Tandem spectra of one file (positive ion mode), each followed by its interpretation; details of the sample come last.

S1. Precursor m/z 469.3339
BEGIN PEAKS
* 81.0702=900 <C6H9+>
* 93.0700=306 <C7H9+>
* 95.0856=542 <C7H11+>
* 105.0700=372 <C8H9+>
* 107.0856=361 <C8H11+>
* 109.1013=327 <C8H13+>
* 119.0858=426 <C9H11+>
* 121.1013=355 <C9H13+>
* 133.1014=365 <C10H13+>
* 135.1171=279 <C10H15+>
* 140.0684=560
* 145.1014=389 <C11H13+>
* 147.1170=464 <C11H15+>
* 149.1326=220 <C11H17+>
* 157.1016=236 <C12H13+>
* 159.1171=718 <C12H15+>
* 161.1327=430 <C12H17+>
* 173.1327=448 <C13H17+>
* 175.1483=410 <C13H19+>
* 185.1328=253 <C14H17+>
* 187.1484=271 <C14H19+>
* 199.1485=323 <C15H19+>
* 213.1642=243 <C16H21+>
* 355.2636=1000 <C24H35O2+ (loss of C6H10O2)>
* 356.2670=282
* 429.2262=270
* 447.2428=572
* 465.2528=485
END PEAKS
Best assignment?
The ion is C30H45O4+. This scan alone may not settle the call. Confidence 0.92. Eluted at 233 s.

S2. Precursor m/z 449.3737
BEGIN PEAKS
* 58.0658=31 <C3H8N+>
* 67.0546=31 <C5H7+>
* 81.0701=90 <C6H9+>
* 95.0857=67 <C7H11+>
* 107.0857=39 <C8H11+>
* 109.1014=32 <C8H13+>
* 112.0758=118 <C6H10NO+>
* 114.0917=40 <C6H12NO+>
* 119.0854=34 <C9H11+>
* 121.1011=40 <C9H13+>
* 133.1011=40 <C10H13+>
* 135.1169=32 <C10H15+>
* 137.0462=41
* 145.1014=40 <C11H13+>
* 147.1170=43 <C11H15+>
* 159.1171=66 <C12H15+>
* 161.1326=47 <C12H17+>
* 355.2638=89
* 396.3267=453 <C27H42NO+ (loss of 2 H2O + NH3)>
* 397.3301=151
* 413.3526=150 <C27H45N2O+ (loss of 2 H2O)>
* 414.3373=520 <C27H44NO2+ (loss of H2O + NH3)>
* 415.3405=150
* 431.3637=369 <C27H47N2O2+ (loss of H2O)>
* 432.3575=160
* 433.3524=39
* 447.2437=33
* 449.3743=1000 <C27H49N2O3+ (precursor)>
END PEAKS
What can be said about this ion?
Likely formula C27H48N2O3 ([M+H]+, ion C27H49N2O3+). Class: Steroids and steroid derivatives. Confidence 0.80. Eluted at 233 s.
Candidates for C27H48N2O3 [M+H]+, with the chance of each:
- 5% CC(CCC(=O)NCCCN)C1CCC2C3CCC4CC(O)CCC4(C)C3CC(O)C12C (in silico)
- 5% CC(CCC(=O)NCCCN)C1CCC2C3CC(O)C4CC(O)CCC4(C)C3CCC12C (in silico)
- 90% not listed

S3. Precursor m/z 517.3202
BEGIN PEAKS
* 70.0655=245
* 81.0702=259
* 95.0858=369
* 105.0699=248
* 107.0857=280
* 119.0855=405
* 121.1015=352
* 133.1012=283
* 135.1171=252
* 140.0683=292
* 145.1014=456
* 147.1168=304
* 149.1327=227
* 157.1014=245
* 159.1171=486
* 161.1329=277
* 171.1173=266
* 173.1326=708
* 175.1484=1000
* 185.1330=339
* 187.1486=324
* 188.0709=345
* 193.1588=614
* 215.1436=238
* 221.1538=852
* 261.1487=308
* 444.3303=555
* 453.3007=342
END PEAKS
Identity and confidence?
Small ions: 173.1326 C13H17+, 171.1173 C13H15+, 161.1329 C12H17+, 159.1171 C12H15+, 157.1014 C12H13+, 149.1327 C11H17+, 147.1168 C11H15+, 145.1014 C11H13+, 135.1171 C10H15+, 133.1012 C10H13+, 121.1015 C9H13+, 119.0855 C9H11+, 107.0857 C8H11+, 105.0699 C8H9+, 95.0858 C7H11+, 81.0702 C6H9+, 70.0655 C4H8N+. No formula scored well. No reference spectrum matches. Eluted at 236 s.

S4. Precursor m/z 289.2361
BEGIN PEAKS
* 55.0548=417 <C4H7+>
* 57.0704=236 <C4H9+>
* 67.0547=357 <C5H7+>
* 69.0703=989 <C5H9+>
* 81.0702=721 <C6H9+>
* 83.0858=987 <C6H11+>
* 93.0700=601 <C7H9+ (loss of C9H24O4)>
* 95.0857=876 <C7H11+ (loss of C9H22O4)>
* 97.1013=1000 <C7H13+ (loss of C9H20O4)>
* 100.1121=192
* 107.0857=292 <C8H11+ (loss of C8H22O4)>
* 109.1014=422 <C8H13+ (loss of C8H20O4)>
* 111.1170=453 <C8H15+ (loss of C8H18O4)>
* 119.0857=232 <C9H11+ (loss of C7H22O4)>
* 121.1013=663 <C9H13+ (loss of C7H20O4)>
* 123.1170=313 <C9H15+ (loss of C7H18O4)>
* 133.1014=412 <C10H13+ (loss of C6H20O4)>
* 135.1170=701 <C10H15+ (loss of C6H18O4)>
* 137.1327=208 <C10H17+ (loss of C6H16O4)>
* 139.1118=199 <C9H15O+ (loss of C7H18O3)>
* 147.1169=346 <C11H15+ (loss of C5H18O4)>
* 151.1120=192 <C10H15O+ (loss of C6H18O3)>
* 151.1483=177 <C11H19+ (loss of C5H14O4)>
* 161.1328=388
* 165.1275=197
* 217.1956=923 <C16H25+ (loss of H8O4)>
* 235.2060=734 <C16H27O+ (loss of 3 H2O)>
* 253.2165=575 <C16H29O2+ (loss of 2 H2O)>
END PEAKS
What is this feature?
Likely formula C16H32O4 ([M+H]+, ion C16H33O4+). Class: Fatty Acyls. Confidence 1.00. Eluted at 237 s.
Candidates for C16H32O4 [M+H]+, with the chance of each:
- 13% 10,16-dihydroxyhexadecanoic acid, O=C(O)CCCCCCCCC(O)CCCCCCO
- 5% 9,16-dihydroxy-palmitic acid, O=C(O)CCCCCCCC(O)CCCCCCCO
- 3% 11,16-dihydroxyhexadecanoic acid, O=C(O)CCCCCCCCCC(O)CCCCCO
- 79% not listed

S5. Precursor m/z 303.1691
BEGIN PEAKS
* 124.0759=55 <C7H10NO+ (loss of C10H13NO2)>
* 134.0967=15
* 137.0595=23
* 148.0760=56 <C9H10NO+ (loss of C8H13NO2)>
* 166.0865=146 <C9H12NO2+ (loss of C8H11NO)>
* 167.0903=17
* 174.0916=18
* 180.1021=54 <C10H14NO2+ (loss of C7H9NO)>
* 202.1225=14
* 214.1089=14
* 215.1184=18
* 226.1230=20
* 227.1174=13
* 228.1255=29
* 229.1332=20
* 230.1420=45
* 231.1474=13
* 243.1494=861 <C15H19N2O+ (loss of C2H4O2)>
* 244.1530=159
* 257.1656=15
* 258.1680=14
* 267.1487=33
* 274.1313=14
* 284.1469=30
* 285.1595=40 <C17H21N2O2+ (loss of H2O)>
* 287.1387=56 <C16H19N2O3+ (loss of CH4)>
* 288.1428=16
* 303.1697=1000 <C17H23N2O3+ (precursor)>
END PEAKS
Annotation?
Tentatively CCC1=C(C)C(=O)NC1=Cc1[nH]c(C)c(CCC(=O)O)c1C or a related isomer (C17H22N2O3, [M+H]+). Class: Tetrapyrroles and derivatives. Confidence 0.51. Eluted at 237 s.
Candidates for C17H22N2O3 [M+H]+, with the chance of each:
- 20% CCC1=C(C)C(=O)NC1=Cc1[nH]c(C)c(CCC(=O)O)c1C
- 4% CCC1=C(CC)C(=Cc2[nH]cc(CCC(=O)O)c2C)NC1=O
- 3% CCC1=C(C)C(=O)NC1=Cc1cc(C)c(CCCC(=O)O)[nH]1
- 73% not listed

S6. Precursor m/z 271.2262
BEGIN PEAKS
* 55.0548=363 <C4H7+>
* 57.0704=233 <C4H9+>
* 67.0547=391 <C5H7+>
* 69.0703=986 <C5H9+>
* 81.0702=863 <C6H9+ (loss of C10H22O3)>
* 83.0858=820 <C6H11+ (loss of C10H20O3)>
* 93.0700=338 <C7H9+ (loss of C9H22O3)>
* 95.0857=911 <C7H11+ (loss of C9H20O3)>
* 97.1013=1000 <C7H13+ (loss of C9H18O3)>
* 107.0857=331 <C8H11+ (loss of C8H20O3)>
* 109.1013=506 <C8H13+ (loss of C8H18O3)>
* 111.0806=168 <C7H11O+ (loss of C9H20O2)>
* 111.1170=405 <C8H15+ (loss of C8H16O3)>
* 119.0857=227 <C9H11+ (loss of C7H20O3)>
* 121.1013=620 <C9H13+ (loss of C7H18O3)>
* 123.1170=243 <C9H15+ (loss of C7H16O3)>
* 133.1013=422 <C10H13+ (loss of C6H18O3)>
* 135.1169=623 <C10H15+ (loss of C6H16O3)>
* 137.1325=172 <C10H17+ (loss of C6H14O3)>
* 139.1122=188 <C9H15O+ (loss of C7H16O2)>
* 147.1169=351 <C11H15+ (loss of C5H16O3)>
* 149.1326=151 <C11H17+ (loss of C5H14O3)>
* 161.1328=357
* 165.1279=168
* 175.1485=169 <C13H19+ (loss of C3H12O3)>
* 217.1956=795 <C16H25+ (loss of 3 H2O)>
* 235.2060=559 <C16H27O+ (loss of 2 H2O)>
* 253.2157=280 <C16H29O2+ (loss of H2O)>
END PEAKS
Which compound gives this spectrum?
The ion is C16H31O3+. Class: Fatty Acyls. Confidence 1.00. Eluted at 238 s.

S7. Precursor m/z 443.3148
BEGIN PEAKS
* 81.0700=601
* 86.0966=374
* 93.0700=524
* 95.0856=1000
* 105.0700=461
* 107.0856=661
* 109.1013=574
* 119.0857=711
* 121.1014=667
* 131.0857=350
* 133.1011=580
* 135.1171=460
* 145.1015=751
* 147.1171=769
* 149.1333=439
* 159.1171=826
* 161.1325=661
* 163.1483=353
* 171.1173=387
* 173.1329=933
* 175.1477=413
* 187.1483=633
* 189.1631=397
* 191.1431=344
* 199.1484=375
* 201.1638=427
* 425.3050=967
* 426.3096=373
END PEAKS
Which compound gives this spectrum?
Losses from the precursor: H2O to 425.3050. Small ions: 173.1329 C13H17+, 171.1173 C13H15+, 163.1483 C12H19+, 161.1325 C12H17+, 159.1171 C12H15+, 149.1333 C11H17+, 147.1171 C11H15+, 145.1015 C11H13+, 135.1171 C10H15+, 133.1011 C10H13+, 131.0857 C10H11+, 121.1014 C9H13+, 119.0857 C9H11+, 109.1013 C8H13+, 107.0856 C8H11+, 105.0700 C8H9+, 95.0856 C7H11+, 93.0700 C7H9+, 86.0966 C5H12N+, 81.0700 C6H9+. No formula scored well. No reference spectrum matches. Eluted at 238 s.

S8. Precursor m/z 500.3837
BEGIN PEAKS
* 57.0341=68 <C3H5O+>
* 59.0497=1000 <C3H7O+>
* 60.0531=31
* 95.0855=26
* 99.0805=21
* 105.0700=23
* 107.0860=21
* 115.0756=33
* 117.0911=381 <C6H13O2+>
* 118.0863=115
* 118.0946=31
* 119.0851=27
* 121.1013=27
* 133.1014=20
* 142.0267=85
* 145.1017=25
* 147.1167=23
* 159.1172=36
* 161.1327=27
* 173.1327=34
* 175.1332=133 <C9H19O3+>
* 175.1485=41 <C13H19+>
* 185.1329=23
* 187.1486=25
* 199.1483=25
* 201.1637=22
* 233.1743=40 <C12H25O4+>
* 447.3520=21
END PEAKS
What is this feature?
Tentatively PPG (8), CC(O)COC(C)COC(C)COC(C)COC(C)COC(C)COC(C)COC(C)CO (C24H50O9, [M+NH4]+). Class: Organooxygen compounds. Confidence 0.69. Eluted at 239 s.
Candidates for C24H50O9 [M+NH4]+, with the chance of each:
- 69% PPG (8), CC(O)COC(C)COC(C)COC(C)COC(C)COC(C)COC(C)COC(C)CO
- 6% CC(O)COC(C)COC(C)COC(C)COCC(C)OCC(C)OCC(C)OCC(C)O
- 25% not listed

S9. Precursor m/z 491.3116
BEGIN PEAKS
* 69.0703=76 <C5H9+>
* 81.0701=83 <C6H9+>
* 82.0655=87 <C5H8N+>
* 84.0810=1000 <C5H10N+>
* 95.0856=80 <C7H11+>
* 100.1122=127 <C6H14N+>
* 107.0857=65 <C8H11+>
* 128.0708=228 <C6H10NO2+>
* 128.1071=158 <C7H14NO+>
* 130.0864=458
* 149.1328=74 <C11H17+>
* 159.1174=67 <C12H15+>
* 166.1592=208 <C11H20N+>
* 173.1326=137 <C13H17+>
* 175.1484=82 <C13H19+>
* 183.1858=211 <C11H23N2+>
* 191.1428=89 <C13H19O+>
* 201.1278=79 <C14H17O+>
* 210.1492=65 <C12H20NO2+>
* 255.1704=340 <C13H23N2O3+>
* 327.1953=161 <C21H27O3+ (loss of C6H16N2O3)>
* 404.2305=87
* 405.2380=104 <C22H33N2O5+ (loss of C5H10O)>
* 410.2688=82 <C26H36NO3+ (loss of CH7NO3)>
* 455.2900=98 <C27H39N2O4+ (loss of 2 H2O)>
* 473.3013=766 <C27H41N2O5+ (loss of H2O)>
* 474.3047=236
* 491.3120=155 <C27H43N2O6+ (precursor)>
END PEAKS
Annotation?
Tentative composition C27H43N2O6+. Confidence 0.77. Eluted at 240 s.

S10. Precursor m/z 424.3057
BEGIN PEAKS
* 81.0701=65 <C6H9+>
* 95.0857=134 <C7H11+>
* 107.0857=80 <C8H11+>
* 119.0858=78 <C9H11+>
* 121.1012=80 <C9H13+>
* 133.1013=66 <C10H13+>
* 145.1014=104 <C11H13+>
* 157.1014=73 <C12H13+>
* 159.1171=87 <C12H15+>
* 173.1329=77 <C13H17+>
* 185.1327=68 <C14H17+>
* 199.1481=94 <C15H19+>
* 209.1326=87 <C16H17+>
* 227.1436=96 <C16H19O+ (loss of C8H23NO4)>
* 235.1486=138
* 245.1538=178
* 253.1590=152
* 271.1692=289
* 297.1852=75
* 317.2265=165
* 335.2370=496 <C24H31O+ (loss of H11NO4)>
* 336.2403=145
* 353.2480=1000 <C24H33O2+ (loss of H9NO3)>
* 354.2514=279
* 371.2586=452 <C24H35O3+ (loss of 2 H2O + NH3)>
* 372.2622=125
* 389.2688=274 <C24H37O4+ (loss of H2O + NH3)>
* 390.2725=87
END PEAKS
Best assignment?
Tentatively 7-Ketodeoxycholic acid, CC(CCC(=O)O)C1CCC2C3C(=O)CC4CC(O)CCC4(C)C3CC(O)C12C (C24H38O5, [M+NH4]+). Class: Steroids and steroid derivatives. Confidence 0.66. Eluted at 240 s.
Candidates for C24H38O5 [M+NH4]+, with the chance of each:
- 66% 7-Ketodeoxycholic acid, CC(CCC(=O)O)C1CCC2C3C(=O)CC4CC(O)CCC4(C)C3CC(O)C12C
- 34% not listed

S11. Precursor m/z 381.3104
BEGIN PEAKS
* 67.0546=75 <C5H7+>
* 70.0656=36 <C4H8N+>
* 72.0812=334 <C4H10N+>
* 81.0702=104 <C6H9+>
* 93.0700=35 <C7H9+>
* 95.0857=75 <C7H11+>
* 98.0602=91 <C5H8NO+>
* 109.1013=49 <C8H13+>
* 115.0868=90 <C5H11N2O+>
* 119.0858=35 <C9H11+>
* 121.1012=52 <C9H13+>
* 123.1173=37 <C9H15+>
* 131.0856=57 <C10H11+>
* 145.1012=42 <C11H13+>
* 159.1171=40 <C12H15+>
* 161.0964=35 <C11H13O+>
* 173.0963=38 <C12H13O+>
* 187.1119=103 <C13H15O+ (loss of C9H26N2O2)>
* 229.1954=99
* 257.1902=144
* 328.2635=121 <C22H34NO+ (loss of 2 H2O + NH3)>
* 345.2917=127 <C22H37N2O+ (loss of 2 H2O)>
* 346.2716=116
* 347.2791=35
* 363.3013=122 <C22H39N2O2+ (loss of H2O)>
* 364.2840=220 <C22H38NO3+ (loss of NH3)>
* 365.2887=60
* 381.3108=1000 <C22H41N2O3+ (precursor)>
END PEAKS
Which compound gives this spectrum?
Likely formula C22H40N2O3 ([M+H]+, ion C22H41N2O3+). This scan alone may not settle the call. Confidence 0.79. Eluted at 241 s.

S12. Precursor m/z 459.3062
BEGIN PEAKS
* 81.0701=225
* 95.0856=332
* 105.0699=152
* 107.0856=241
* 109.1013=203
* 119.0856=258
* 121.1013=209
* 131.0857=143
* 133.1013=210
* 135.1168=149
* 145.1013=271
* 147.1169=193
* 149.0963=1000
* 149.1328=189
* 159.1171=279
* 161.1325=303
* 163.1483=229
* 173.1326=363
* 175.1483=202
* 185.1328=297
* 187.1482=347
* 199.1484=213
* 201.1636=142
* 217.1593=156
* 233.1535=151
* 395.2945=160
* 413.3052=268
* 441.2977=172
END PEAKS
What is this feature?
Losses from the precursor: H2O to 441.2977. Candidate ion formulas, none certain: C23H43N2O7+, score 0.50. If right, neutral C23H42N2O7, [M+H]+. Assuming C23H43N2O7+: assigned ions: 441.2977 C23H41N2O6+, 233.1535 C15H21O2+, 217.1593 C15H21O+, 201.1636 C15H21+, 199.1484 C15H19+, 187.1482 C14H19+, 185.1328 C14H17+, 175.1483 C13H19+, 173.1326 C13H17+, 163.1483 C12H19+, 161.1325 C12H17+, 159.1171 C12H15+, 149.1328 C11H17+, 149.0963 C10H13O+, 147.1169 C11H15+, 145.1013 C11H13+, 135.1168 C10H15+, 133.1013 C10H13+, 131.0857 C10H11+, 121.1013 C9H13+, 119.0856 C9H11+, 109.1013 C8H13+, 107.0856 C8H11+, 105.0699 C8H9+, 95.0856 C7H11+, 81.0701 C6H9+. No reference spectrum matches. Eluted at 241 s.

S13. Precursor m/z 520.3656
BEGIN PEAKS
* 81.0702=354 <C6H9+>
* 93.0701=292 <C7H9+>
* 95.0856=714 <C7H11+>
* 107.0857=476 <C8H11+>
* 109.0649=1000 <C7H9O+>
* 109.1014=391 <C8H13+>
* 119.0859=551 <C9H11+>
* 121.1013=415 <C9H13+>
* 133.1015=446 <C10H13+>
* 135.1171=304 <C10H15+>
* 145.1013=452 <C11H13+>
* 147.1172=512 <C11H15+>
* 149.1331=387 <C11H17+>
* 159.1174=658 <C12H15+>
* 161.1330=584 <C12H17+>
* 171.1173=308 <C13H15+>
* 173.1326=548 <C13H17+>
* 175.1483=677 <C13H19+>
* 177.1647=258 <C13H21+>
* 187.1487=524 <C14H19+>
* 189.1639=518 <C14H21+>
* 199.1478=282 <C15H19+>
* 201.1643=318 <C15H21+>
* 207.1748=386 <C14H23O+>
* 221.1543=374 <C14H21O2+>
* 229.1595=249 <C16H21O+>
* 305.2471=388 <C20H33O2+>
* 467.3158=362 <C30H43O4+ (loss of 2 H2O + NH3)>
END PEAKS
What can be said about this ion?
Tentative composition C30H50NO6+. Another ion of the same compound would help confirm this. Confidence 0.65. Eluted at 242 s.

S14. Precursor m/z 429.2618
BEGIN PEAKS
* 81.0701=168 <C6H9+>
* 93.0699=103 <C7H9+>
* 95.0856=221 <C7H11+>
* 105.0700=147 <C8H9+>
* 107.0856=192 <C8H11+>
* 109.1013=177 <C8H13+>
* 119.0856=280 <C9H11+>
* 121.1014=144 <C9H13+>
* 123.1167=79 <C9H15+>
* 131.0855=83 <C10H11+>
* 133.1013=164 <C10H13+>
* 135.1166=151 <C10H15+>
* 145.1012=202 <C11H13+>
* 147.1172=190 <C11H15+>
* 149.1330=107 <C11H17+>
* 157.1014=128 <C12H13+>
* 159.1169=217 <C12H15+>
* 161.1327=273 <C12H17+>
* 173.1323=105 <C13H17+>
* 175.1482=101 <C13H19+>
* 189.1638=118 <C14H21+>
* 201.1644=99 <C15H21+>
* 205.1589=93 <C14H21O+>
* 219.1746=136 <C15H23O+>
* 335.2358=81
* 353.2491=203 <C24H33O2+ (loss of H5NaO3)>
* 371.2585=151
* 429.2604=1000 <C24H38NaO5+ (precursor)>
END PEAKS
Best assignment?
Likely formula C24H38O5 ([M+Na]+, ion C24H38NaO5+). Class: Steroids and steroid derivatives. This scan alone may not settle the call. Confidence 0.87. Eluted at 243 s.

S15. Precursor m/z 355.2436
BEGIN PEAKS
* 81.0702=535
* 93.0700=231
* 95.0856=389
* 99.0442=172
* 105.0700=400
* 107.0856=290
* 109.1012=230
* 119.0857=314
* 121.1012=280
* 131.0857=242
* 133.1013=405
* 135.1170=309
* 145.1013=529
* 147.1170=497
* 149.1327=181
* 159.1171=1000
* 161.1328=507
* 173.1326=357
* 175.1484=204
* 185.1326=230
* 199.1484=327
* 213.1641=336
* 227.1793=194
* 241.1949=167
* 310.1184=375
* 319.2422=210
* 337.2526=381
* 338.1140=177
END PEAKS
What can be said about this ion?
Small ions: 173.1326 C13H17+, 161.1328 C12H17+, 159.1171 C12H15+, 149.1327 C11H17+, 147.1170 C11H15+, 145.1013 C11H13+, 135.1170 C10H15+, 133.1013 C10H13+, 131.0857 C10H11+, 121.1012 C9H13+, 119.0857 C9H11+, 109.1012 C8H13+, 107.0856 C8H11+, 105.0700 C8H9+, 95.0856 C7H11+, 93.0700 C7H9+, 81.0702 C6H9+. No formula scored well. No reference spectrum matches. Eluted at 243 s.

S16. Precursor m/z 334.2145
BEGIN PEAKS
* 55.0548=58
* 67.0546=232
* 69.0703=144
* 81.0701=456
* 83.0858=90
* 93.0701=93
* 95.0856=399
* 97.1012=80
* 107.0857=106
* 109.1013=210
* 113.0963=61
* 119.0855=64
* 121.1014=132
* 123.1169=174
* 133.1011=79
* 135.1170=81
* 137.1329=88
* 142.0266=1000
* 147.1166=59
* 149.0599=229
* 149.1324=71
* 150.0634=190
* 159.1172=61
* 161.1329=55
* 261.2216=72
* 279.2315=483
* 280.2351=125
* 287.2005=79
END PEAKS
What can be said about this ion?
Small ions: 161.1329 C12H17+, 159.1172 C12H15+, 149.1324 C11H17+, 147.1166 C11H15+, 137.1329 C10H17+, 135.1170 C10H15+, 133.1011 C10H13+, 123.1169 C9H15+, 121.1014 C9H13+, 119.0855 C9H11+, 109.1013 C8H13+, 107.0857 C8H11+, 97.1012 C7H13+, 95.0856 C7H11+, 93.0701 C7H9+, 83.0858 C6H11+, 81.0701 C6H9+, 69.0703 C5H9+, 67.0546 C5H7+, 55.0548 C4H7+. No formula scored well. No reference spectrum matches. Eluted at 243 s.

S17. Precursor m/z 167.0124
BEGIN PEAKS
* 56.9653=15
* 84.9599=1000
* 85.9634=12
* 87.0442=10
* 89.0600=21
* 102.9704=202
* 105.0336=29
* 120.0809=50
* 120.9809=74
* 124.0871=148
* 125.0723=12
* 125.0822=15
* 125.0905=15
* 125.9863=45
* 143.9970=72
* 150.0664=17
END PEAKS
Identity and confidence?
Probably not a sample metabolite as such: calcium adduct ion, CaC5H7N2O2+. Confidence 0.86. Eluted at 243 s.

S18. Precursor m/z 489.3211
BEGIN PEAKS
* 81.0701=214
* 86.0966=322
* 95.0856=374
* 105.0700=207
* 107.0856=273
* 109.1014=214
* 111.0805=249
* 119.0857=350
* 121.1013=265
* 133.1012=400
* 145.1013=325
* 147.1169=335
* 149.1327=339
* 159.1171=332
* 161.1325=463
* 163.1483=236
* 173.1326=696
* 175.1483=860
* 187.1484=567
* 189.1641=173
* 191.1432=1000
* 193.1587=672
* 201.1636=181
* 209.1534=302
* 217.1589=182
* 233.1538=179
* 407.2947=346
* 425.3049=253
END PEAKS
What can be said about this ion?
Losses from the precursor: CH2O2 + H2O to 425.3049. Small ions: 173.1326 C13H17+, 163.1483 C12H19+, 161.1325 C12H17+, 159.1171 C12H15+, 149.1327 C11H17+, 147.1169 C11H15+, 145.1013 C11H13+, 133.1012 C10H13+, 121.1013 C9H13+, 119.0857 C9H11+, 109.1014 C8H13+, 107.0856 C8H11+, 105.0700 C8H9+, 95.0856 C7H11+, 86.0966 C5H12N+, 81.0701 C6H9+. No formula scored well. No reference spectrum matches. Eluted at 243 s.

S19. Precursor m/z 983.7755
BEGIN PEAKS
* 70.0656=26
* 72.0812=22
* 84.0810=33
* 112.0759=224 <C6H10NO+>
* 112.1125=129 <C7H14N+>
* 114.0915=85 <C6H12NO+>
* 129.1387=43 <C7H17N2+>
* 140.1076=21
* 159.0923=20
* 173.1322=24
* 185.1326=31
* 211.1498=22
* 311.2375=23
* 319.2421=29
* 394.3105=117 <C27H40NO+>
* 412.3222=203 <C27H42NO2+>
* 413.3217=28
* 430.3315=238 <C27H44NO3+>
* 431.3355=74
* 448.3394=183 <C22H46N3O6+>
* 449.3466=34
* 465.3937=20
* 483.3946=80 <C31H51N2O2+>
* 484.3995=26
* 501.4068=219
* 502.4146=29
* 519.4158=1000 <C31H55N2O4+>
* 520.4194=198
END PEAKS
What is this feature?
Tentative composition C58H103N4O8+. Confidence 0.58. Eluted at 244 s.
Candidates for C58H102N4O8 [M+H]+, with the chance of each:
- 46% CC(CCC(=O)NCCCNCCCCNCCCNC(=O)CCC(C)C1CCC2C3C(O)CC4CC(O)CCC4(C)C3CC(O)C12C)C1CCC2C3C(O)CC4CC(O)CCC4(C)C3CC(O)C12C
- 54% not listed

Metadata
Organism: Mus musculus
Mass spectrometer: Q Exactive
Method: C18 UHPLC, Q Exactive, positive mode
Material: feces
Strain: C57BL/6N
Data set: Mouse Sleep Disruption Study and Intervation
Tags: Sleep Disruption
Repository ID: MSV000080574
